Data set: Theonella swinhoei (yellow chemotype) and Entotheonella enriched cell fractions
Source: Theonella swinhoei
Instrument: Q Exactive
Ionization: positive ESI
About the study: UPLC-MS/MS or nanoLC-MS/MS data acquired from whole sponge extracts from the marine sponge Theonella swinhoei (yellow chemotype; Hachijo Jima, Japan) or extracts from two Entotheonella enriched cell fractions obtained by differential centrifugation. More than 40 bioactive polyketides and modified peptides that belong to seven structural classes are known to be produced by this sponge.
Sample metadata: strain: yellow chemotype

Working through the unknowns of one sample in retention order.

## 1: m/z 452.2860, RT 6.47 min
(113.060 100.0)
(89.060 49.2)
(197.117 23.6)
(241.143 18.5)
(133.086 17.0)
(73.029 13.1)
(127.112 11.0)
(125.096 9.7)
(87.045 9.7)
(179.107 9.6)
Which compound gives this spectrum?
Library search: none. Candidate ion formulas, none certain: C21H42NO9+ 0.46. By mass alone: 89.060 C4H9O2+, 87.045 C4H7O2+, 73.029 C3H5O2+. Possible markers: 89.060 (polyethylene glycol unit).

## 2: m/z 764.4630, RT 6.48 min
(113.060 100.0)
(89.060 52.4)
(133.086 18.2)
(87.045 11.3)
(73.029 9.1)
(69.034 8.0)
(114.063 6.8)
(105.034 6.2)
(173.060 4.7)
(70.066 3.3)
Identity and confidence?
[M+NH4]+ of C34H66O17; a weak lead is C=C(C)C(=O)OCCOCCOCCOCCOCCOCCOCCOCCOCCOCCOCCOCCOCCOCCOCCO or something close to it.
Fragment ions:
- 113.060 = C6H9O2+
- 105.034 = C7H5O+
- 89.060 = C4H9O2+
- 87.045 = C4H7O2+
- 73.029 = C3H5O2+
- 69.034 = C4H5O+
Chance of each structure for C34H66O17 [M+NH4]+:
- C=C(C)C(=O)OCCOCCOCCOCCOCCOCCOCCOCCOCCOCCOCCOCCOCCOCCOCCO: 47%
- other: 53%

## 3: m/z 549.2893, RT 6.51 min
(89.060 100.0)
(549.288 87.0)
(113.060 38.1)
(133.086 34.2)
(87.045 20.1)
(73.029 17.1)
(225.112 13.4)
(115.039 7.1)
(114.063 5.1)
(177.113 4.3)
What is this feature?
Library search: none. Candidate ion formulas, none certain: C26H45O12+ 0.24. By mass alone: 89.060 C4H9O2+, 87.045 C4H7O2+, 73.029 C3H5O2+. Possible markers: 89.060 (polyethylene glycol unit).

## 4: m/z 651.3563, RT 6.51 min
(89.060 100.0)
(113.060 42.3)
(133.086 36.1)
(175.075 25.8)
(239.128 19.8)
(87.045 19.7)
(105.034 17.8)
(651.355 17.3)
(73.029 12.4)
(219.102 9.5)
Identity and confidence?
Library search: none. Candidate ion formulas, none certain: C31H55O14+ 0.14. By mass alone: 89.060 C4H9O2+, 87.045 C4H7O2+, 73.029 C3H5O2+. Possible markers: 89.060 (polyethylene glycol unit).

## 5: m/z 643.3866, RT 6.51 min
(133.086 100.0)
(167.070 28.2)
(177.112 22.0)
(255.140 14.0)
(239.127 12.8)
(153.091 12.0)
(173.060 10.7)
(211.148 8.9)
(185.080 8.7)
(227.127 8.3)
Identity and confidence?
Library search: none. Candidate ion formulas, none certain: C30H59O14+ 0.12; C37H55O9+ 0.10.

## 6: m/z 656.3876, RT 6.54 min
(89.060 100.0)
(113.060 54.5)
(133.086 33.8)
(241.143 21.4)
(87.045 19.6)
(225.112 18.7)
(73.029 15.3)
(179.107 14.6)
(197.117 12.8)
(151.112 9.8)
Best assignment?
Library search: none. Candidate ion formulas, none certain: C30H58NO14+ 0.12. By mass alone: 89.060 C4H9O2+, 87.045 C4H7O2+, 73.029 C3H5O2+. Possible markers: 89.060 (polyethylene glycol unit).

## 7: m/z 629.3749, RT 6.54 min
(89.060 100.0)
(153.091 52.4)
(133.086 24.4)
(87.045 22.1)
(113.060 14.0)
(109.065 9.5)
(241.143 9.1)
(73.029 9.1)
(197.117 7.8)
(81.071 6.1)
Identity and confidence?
Ion formula probably C29H57O14+. This spectrum alone may not be enough to confirm it.
Fragment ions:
- 241.143 = C13H21O4+
- 197.117 = C11H17O3+
- 153.091 = C9H13O2+
- 113.060 = C6H9O2+
- 109.065 = C7H9O+
- 89.060 = C4H9O2+
- 87.045 = C4H7O2+
- 81.071 = C6H9+
- 73.029 = C3H5O2+

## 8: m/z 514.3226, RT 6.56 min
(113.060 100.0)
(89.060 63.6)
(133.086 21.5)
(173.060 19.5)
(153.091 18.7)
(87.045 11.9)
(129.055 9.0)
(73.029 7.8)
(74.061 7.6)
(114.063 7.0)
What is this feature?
Ion formula probably C23H48NO11+. This spectrum alone may not be enough to confirm it.
Fragment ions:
- 153.091 = C9H13O2+
- 129.055 = C6H9O3+
- 113.060 = C6H9O2+
- 89.060 = C4H9O2+
- 87.045 = C4H7O2+
- 73.029 = C3H5O2+

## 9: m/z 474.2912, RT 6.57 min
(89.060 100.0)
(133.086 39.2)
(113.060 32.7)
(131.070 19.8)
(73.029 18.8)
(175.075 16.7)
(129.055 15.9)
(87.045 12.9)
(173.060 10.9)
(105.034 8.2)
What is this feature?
Likely formula C20H40O11 ([M+NH4]+, ion C20H44NO11+).
Fragment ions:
- 175.075 = C11H11O2+
- 131.070 = C6H11O3+
- 129.055 = C6H9O3+
- 113.060 = C6H9O2+
- 105.034 = C7H5O+
- 89.060 = C4H9O2+
- 87.045 = C4H7O2+
- 73.029 = C3H5O2+
Chance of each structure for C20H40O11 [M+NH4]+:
- O=C(O)CCCOCCOCCOCCOCCOCCOCCOCCOCCO (in silico): 7%
- COC(=O)CCOCCOCCOCCOCCOCCOCCOCCOCCO: 6%
- other: 87%

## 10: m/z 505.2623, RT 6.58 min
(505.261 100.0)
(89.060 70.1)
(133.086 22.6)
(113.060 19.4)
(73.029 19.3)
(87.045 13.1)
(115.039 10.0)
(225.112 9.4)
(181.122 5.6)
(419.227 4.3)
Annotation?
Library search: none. Candidate ion formulas, none certain: C24H41O11+ 0.26; C28H41O6S+ 0.12; C22H42NaO11+ 0.09. By mass alone: 89.060 C4H9O2+, 87.045 C4H7O2+, 73.029 C3H5O2+. Possible markers: 89.060 (polyethylene glycol unit).

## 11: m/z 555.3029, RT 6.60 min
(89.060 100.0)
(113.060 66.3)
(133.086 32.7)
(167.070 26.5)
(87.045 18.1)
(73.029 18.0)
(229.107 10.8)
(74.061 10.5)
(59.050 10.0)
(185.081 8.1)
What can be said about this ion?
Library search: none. Formula: undetermined. By mass alone: 89.060 C4H9O2+, 87.045 C4H7O2+, 74.061 C3H8NO+, 73.029 C3H5O2+, 59.050 C3H7O+. Possible markers: 89.060 (polyethylene glycol unit).

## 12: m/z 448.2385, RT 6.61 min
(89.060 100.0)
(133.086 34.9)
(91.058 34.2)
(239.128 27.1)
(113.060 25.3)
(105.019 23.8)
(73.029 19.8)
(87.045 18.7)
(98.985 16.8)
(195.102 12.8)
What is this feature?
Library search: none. Formula: undetermined. By mass alone: 105.019 C3H5O4+, 89.060 C4H9O2+, 87.045 C4H7O2+, 73.029 C3H5O2+. Possible markers: 89.060 (polyethylene glycol unit).

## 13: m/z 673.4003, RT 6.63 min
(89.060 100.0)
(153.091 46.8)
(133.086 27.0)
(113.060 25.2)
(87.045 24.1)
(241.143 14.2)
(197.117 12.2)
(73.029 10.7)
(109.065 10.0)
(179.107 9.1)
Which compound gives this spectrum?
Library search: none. Candidate ion formulas, none certain: C31H61O15+ 0.12. By mass alone: 89.060 C4H9O2+, 87.045 C4H7O2+, 73.029 C3H5O2+. Possible markers: 89.060 (polyethylene glycol unit).

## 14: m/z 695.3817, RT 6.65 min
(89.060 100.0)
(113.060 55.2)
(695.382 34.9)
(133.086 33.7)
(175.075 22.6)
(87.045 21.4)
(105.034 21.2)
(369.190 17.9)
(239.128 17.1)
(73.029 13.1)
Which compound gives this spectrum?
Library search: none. Candidate ion formulas, none certain: C33H59O15+ 0.18; C40H55O10+ 0.08. By mass alone: 89.060 C4H9O2+, 87.045 C4H7O2+, 73.029 C3H5O2+. Possible markers: 89.060 (polyethylene glycol unit).

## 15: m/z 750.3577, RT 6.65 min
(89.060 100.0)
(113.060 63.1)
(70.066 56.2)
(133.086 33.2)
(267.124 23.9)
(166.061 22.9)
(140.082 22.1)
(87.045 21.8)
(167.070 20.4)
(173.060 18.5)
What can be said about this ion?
Ion formula probably C36H48N9O9+. This scan alone may not settle the call.
Fragment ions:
- 167.070 = C9H11O3+
- 140.082 = C6H10N3O+
- 113.060 = C6H9O2+
- 87.045 = C4H7O2+
- 70.066 = C4H8N+
